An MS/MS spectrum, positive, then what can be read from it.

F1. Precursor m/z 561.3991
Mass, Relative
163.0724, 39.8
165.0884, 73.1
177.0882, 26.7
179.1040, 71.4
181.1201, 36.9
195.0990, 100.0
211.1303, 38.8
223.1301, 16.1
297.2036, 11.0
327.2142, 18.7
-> Candidate ion formulas, none certain: C28H58NaO9+ (score 0.17, explains 92%). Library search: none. It comes off at 5.7 min.

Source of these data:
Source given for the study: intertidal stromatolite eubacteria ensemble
Acquired on: Q Exactive
Preparation in this study: Dried or wet substrate cores extracted with 100% methanol; reverse-phase C18 LC-MS/MS on Q Exactive, positive ESI.
This injection: method: C18 reverse phase, positive ESI, Q Exactive; core depth: top; material: stromatolite substrate core; extract: methanol (100%)
Project: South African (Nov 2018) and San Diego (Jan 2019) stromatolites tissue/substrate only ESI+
